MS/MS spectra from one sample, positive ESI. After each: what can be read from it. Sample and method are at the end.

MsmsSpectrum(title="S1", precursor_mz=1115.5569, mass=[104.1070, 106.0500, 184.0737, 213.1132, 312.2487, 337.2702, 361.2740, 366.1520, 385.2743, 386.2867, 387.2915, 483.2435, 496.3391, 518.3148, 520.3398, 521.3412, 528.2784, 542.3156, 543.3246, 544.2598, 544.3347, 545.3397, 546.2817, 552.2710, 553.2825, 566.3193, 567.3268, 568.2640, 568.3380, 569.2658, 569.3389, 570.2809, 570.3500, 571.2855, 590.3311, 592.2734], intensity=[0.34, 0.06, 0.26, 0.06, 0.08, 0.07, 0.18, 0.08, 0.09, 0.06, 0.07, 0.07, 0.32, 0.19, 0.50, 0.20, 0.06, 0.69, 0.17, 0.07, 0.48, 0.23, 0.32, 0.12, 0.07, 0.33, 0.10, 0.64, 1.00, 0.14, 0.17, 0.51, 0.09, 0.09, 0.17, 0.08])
By mass alone: 106.0500 C3H8NO3+, 104.1070 C5H14NO+. No formula scored well. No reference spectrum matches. Retention 388 s.

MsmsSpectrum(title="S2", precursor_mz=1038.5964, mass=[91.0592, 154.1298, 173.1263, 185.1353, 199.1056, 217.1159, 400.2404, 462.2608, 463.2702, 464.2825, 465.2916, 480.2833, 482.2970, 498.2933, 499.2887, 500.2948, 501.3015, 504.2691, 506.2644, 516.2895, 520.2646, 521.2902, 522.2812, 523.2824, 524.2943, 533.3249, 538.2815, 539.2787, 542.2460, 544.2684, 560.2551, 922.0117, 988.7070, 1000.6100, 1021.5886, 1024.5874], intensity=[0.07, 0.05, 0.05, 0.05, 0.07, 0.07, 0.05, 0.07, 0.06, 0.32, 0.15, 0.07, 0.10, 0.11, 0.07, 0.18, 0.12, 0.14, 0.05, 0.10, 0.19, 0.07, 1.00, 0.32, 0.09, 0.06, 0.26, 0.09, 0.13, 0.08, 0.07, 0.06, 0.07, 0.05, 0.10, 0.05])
Ion formula probably C52H93N3NaO12S2+. Another ion of the same compound would help confirm this. Much of the strong signal is not assigned to this ion. Retention 313 s.

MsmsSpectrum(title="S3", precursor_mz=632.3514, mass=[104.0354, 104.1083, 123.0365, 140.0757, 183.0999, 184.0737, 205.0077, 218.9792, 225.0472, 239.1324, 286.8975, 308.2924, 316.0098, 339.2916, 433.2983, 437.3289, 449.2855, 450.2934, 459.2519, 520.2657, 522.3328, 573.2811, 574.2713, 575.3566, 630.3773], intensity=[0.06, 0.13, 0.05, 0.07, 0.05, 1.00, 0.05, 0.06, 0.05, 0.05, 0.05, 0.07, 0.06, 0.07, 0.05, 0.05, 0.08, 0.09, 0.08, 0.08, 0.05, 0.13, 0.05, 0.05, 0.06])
Ion formula probably C29H56NNaO10P+. Confidence 0.59. Retention 409 s.
Assigned peaks: 104.0354 = C3H6NO3+; 522.3328 = C27H50NNaO5P+ (C2H6O5 lost); 573.2811 = C26H47NaO10P+ (C3H9N lost); 574.2713 = C25H46NNaO10P+ (C4H10 lost)

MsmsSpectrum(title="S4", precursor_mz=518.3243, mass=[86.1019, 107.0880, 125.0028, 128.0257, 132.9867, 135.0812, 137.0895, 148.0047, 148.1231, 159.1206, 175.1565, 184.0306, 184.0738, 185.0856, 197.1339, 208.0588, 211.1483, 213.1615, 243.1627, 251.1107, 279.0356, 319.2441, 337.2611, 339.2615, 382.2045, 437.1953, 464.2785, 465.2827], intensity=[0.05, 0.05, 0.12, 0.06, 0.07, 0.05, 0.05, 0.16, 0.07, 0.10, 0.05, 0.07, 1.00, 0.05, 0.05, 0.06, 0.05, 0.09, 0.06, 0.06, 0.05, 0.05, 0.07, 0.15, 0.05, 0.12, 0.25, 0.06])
Ion formula probably C26H49NO7P+. Likely class: Glycerophospholipids. Confidence 0.50. Retention 360 s.
Assigned peaks: 135.0812 = C9H11O+; 208.0588 = C10H10NO4+; 211.1483 = C16H19+; 319.2441 = C24H31+ (C2H18NO7P lost); 464.2785 = C22H43NO7P+ (C4H6 lost)

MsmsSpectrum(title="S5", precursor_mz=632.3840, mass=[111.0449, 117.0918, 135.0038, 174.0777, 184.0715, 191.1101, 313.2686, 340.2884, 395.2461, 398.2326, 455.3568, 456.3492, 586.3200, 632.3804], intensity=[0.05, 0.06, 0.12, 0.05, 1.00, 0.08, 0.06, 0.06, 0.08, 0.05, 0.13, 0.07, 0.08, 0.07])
By mass alone: 117.0918 C6H13O2+, 111.0449 C6H7O2+. No formula scored well. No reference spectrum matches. Retention 442 s.

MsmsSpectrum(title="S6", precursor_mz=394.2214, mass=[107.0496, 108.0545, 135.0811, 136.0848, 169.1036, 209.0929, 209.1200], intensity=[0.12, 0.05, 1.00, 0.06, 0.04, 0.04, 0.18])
Likely Bisphenol A bis(2,3-dihydroxypropyl) ether, CC(C)(c1ccc(OCC(O)CO)cc1)c1ccc(OCC(O)CO)cc1 (C21H28O6, [M+NH4]+). Likely class: Benzene and substituted derivatives. Confidence 0.87. Retention 271 s.
Assigned peaks: 107.0496 = C7H7O+; 135.0811 = C9H11O+
Chance of each structure for C21H28O6 [M+NH4]+: Bisphenol A bis(2,3-dihydroxypropyl) ether, CC(C)(c1ccc(OCC(O)CO)cc1)c1ccc(OCC(O)CO)cc1 87%; something else 13%

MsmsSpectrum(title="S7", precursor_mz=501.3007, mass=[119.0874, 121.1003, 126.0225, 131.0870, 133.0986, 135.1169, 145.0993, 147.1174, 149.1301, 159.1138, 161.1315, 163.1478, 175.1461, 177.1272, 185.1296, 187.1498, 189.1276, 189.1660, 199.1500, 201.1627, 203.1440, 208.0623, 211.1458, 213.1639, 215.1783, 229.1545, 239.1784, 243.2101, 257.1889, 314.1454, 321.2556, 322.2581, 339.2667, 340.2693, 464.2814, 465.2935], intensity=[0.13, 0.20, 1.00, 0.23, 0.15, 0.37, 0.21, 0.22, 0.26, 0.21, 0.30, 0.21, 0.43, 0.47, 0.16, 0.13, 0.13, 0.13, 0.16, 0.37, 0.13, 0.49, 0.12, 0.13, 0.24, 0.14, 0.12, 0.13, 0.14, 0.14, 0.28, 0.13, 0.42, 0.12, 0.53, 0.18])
Ion formula probably C22H41N6O7+. The call may need more than this one scan. Confidence 0.63. Retention 270 s.
Assigned peaks: 121.1003 = C9H13+; 135.1169 = C10H15+; 147.1174 = C11H15+; 159.1138 = C7H15N2O2+; 161.1315 = C12H17+; 163.1478 = C12H19+; 177.1272 = C12H17O+; 185.1296 = C9H17N2O2+; 189.1276 = C13H17O+; 201.1627 = C15H21+; 203.1440 = C14H19O+; 208.0623 = C11H6N5+; 213.1639 = C16H21+; 215.1783 = C16H23+; 229.1545 = C11H21N2O3+; 239.1784 = C18H23+; 243.2101 = C18H27+; 257.1889 = C18H25O+; 314.1454 = C12H20N5O5+ (C10H21NO2 lost); 321.2556 = C19H33N2O2+ (C3H8N4O5 lost)

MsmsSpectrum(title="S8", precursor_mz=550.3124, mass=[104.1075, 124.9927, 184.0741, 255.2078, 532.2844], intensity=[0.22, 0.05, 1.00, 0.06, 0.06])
Ion C26H49NO9P+, likely [M+H]+ of C26H48NO9P; structure open. Confidence 0.80. Retention 305 s.
Assigned peaks: 104.1075 = C5H14NO+

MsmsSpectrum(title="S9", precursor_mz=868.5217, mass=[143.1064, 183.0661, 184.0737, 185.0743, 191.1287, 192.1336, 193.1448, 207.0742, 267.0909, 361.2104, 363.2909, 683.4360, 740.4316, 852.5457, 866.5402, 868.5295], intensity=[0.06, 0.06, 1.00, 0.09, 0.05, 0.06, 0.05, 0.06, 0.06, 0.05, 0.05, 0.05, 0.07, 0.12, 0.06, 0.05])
Ion formula probably C44H80NNaO12P+. Another ion of the same compound would help confirm this. Confidence 0.55. Retention 457 s.
Assigned peaks: 143.1064 = C8H15O2+; 183.0661 = C9H11O4+; 191.1287 = C9H19O4+; 193.1448 = C9H21O4+; 207.0742 = C6H17NaO4P+; 363.2909 = C23H39O3+; 868.5295 = C44H80NNaO12P+ precursor

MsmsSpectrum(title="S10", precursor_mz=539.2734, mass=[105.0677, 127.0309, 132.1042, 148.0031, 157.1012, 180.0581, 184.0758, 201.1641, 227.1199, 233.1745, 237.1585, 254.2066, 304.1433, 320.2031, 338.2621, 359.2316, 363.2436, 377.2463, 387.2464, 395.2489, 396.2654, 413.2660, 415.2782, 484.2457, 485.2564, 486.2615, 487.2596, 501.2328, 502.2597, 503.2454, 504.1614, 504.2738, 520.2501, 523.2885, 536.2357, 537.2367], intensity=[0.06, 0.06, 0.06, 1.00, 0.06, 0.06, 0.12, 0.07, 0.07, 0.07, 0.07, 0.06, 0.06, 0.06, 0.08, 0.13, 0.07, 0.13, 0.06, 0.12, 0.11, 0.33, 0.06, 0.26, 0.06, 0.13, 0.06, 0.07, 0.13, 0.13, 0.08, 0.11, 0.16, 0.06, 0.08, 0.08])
By mass alone: 157.1012 C12H13+. No formula scored well. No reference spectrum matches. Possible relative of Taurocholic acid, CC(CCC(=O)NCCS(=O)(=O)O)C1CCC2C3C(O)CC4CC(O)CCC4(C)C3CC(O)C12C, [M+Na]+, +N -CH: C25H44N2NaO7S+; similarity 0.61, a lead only. Retention 314 s.

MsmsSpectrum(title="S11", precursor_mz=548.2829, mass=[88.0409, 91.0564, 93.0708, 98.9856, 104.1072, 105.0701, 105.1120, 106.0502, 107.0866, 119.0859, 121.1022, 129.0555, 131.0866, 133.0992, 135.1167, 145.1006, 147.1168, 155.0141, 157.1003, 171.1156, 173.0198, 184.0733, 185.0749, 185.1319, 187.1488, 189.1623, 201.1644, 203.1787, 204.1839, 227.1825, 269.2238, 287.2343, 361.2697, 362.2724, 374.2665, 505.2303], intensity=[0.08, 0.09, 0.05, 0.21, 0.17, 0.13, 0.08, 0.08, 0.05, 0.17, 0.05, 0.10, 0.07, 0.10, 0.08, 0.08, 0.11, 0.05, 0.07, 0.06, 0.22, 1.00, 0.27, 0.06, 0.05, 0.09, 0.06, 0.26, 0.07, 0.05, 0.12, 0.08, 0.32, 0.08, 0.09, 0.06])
By mass alone: 147.1168 C11H15+, 135.1167 C10H15+, 131.0866 C10H11+, 121.1022 C9H13+, 119.0859 C9H11+, 106.0502 C3H8NO3+, 105.0701 C8H9+, 104.1072 C5H14NO+, 93.0708 C7H9+. No formula scored well. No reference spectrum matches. Retention 386 s.

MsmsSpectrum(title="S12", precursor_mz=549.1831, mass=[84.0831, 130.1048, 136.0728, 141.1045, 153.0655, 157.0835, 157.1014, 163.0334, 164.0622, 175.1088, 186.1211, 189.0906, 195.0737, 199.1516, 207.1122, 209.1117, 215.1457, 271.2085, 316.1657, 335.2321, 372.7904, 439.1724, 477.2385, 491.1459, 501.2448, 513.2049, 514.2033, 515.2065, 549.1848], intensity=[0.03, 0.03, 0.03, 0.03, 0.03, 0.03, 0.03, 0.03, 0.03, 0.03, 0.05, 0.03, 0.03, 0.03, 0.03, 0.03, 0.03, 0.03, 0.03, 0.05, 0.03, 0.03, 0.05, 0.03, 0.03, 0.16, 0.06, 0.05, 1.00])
Mass differences fit HCl to 513.2049. By mass alone: 157.1014 C12H13+. No formula scored well. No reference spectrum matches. Retention 227 s.

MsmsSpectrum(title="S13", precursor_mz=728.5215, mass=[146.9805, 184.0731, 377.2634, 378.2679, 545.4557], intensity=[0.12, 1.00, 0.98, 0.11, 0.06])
Likely the lipid PC 32:3 (C40H74NO8P, [M+H]+). Retention 471 s.

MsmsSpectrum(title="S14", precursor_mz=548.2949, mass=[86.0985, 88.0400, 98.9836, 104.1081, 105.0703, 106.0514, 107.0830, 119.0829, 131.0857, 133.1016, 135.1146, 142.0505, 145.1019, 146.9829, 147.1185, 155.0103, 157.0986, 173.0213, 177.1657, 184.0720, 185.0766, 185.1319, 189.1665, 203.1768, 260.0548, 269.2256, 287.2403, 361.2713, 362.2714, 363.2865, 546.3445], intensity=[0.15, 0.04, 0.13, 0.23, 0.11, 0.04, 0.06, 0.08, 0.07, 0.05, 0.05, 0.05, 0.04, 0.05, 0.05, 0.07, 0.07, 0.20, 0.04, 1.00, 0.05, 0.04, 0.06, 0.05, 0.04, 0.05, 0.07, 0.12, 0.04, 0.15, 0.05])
Ion formula probably C24H48NNaO9P+. Another ion of the same compound would help confirm this. Confidence 0.69. Retention 401 s.
Assigned peaks: 88.0400 = C3H6NO2+; 104.1081 = C5H14NO+; 105.0703 = C8H9+; 131.0857 = C10H11+; 133.1016 = C10H13+; 142.0505 = C6H8NO3+; 145.1019 = C11H13+; 185.1319 = C14H17+

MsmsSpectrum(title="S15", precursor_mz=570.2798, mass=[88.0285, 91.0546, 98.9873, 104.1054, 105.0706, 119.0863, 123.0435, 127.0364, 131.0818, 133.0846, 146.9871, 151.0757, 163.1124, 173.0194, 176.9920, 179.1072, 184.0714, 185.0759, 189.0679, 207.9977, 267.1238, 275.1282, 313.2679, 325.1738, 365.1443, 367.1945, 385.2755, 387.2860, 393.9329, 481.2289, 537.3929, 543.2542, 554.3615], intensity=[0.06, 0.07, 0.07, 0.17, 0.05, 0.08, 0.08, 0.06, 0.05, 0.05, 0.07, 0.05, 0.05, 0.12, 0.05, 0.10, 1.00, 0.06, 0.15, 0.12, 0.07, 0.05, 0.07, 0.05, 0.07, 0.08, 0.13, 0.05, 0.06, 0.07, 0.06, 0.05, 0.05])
Ion formula probably C28H45NO9P+. Likely class: Glycerophospholipids. Confidence 0.56. Retention 410 s.
Assigned peaks: 91.0546 = C7H7+; 105.0706 = C8H9+; 119.0863 = C9H11+; 123.0435 = C7H7O2+; 133.0846 = C6H13O3+; 151.0757 = C9H11O2+; 163.1124 = C11H15O+; 173.0194 = C3H10O6P+; 179.1072 = C11H15O2+; 189.0679 = C8H14O3P+; 267.1238 = C14H19O5+; 275.1282 = C16H19O4+; 385.2755 = C25H37O3+ (C3H8NO6P lost); 387.2860 = C25H39O3+ (C3H6NO6P lost)

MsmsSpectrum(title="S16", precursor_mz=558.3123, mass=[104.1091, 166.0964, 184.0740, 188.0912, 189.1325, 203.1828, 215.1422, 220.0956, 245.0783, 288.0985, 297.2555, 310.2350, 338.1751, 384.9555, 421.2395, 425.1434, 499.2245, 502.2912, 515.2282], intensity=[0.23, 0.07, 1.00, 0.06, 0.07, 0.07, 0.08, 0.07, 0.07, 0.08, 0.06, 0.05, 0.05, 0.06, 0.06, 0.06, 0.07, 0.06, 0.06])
Ion formula probably C26H50NNaO8P+. Another ion of the same compound would help confirm this. Confidence 0.57. Retention 333 s.
Assigned peaks: 188.0912 = C8H14NO4+; 338.1751 = C14H29NO6P+

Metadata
Species: Mus musculus
MS platform: maXis 4G
Extract: methanol-water (7:3)
Treatment: glycocholic acid gavage
Material: blood
Project: Bile acids gavage experiment
Keywords: bile acids, mice
Repository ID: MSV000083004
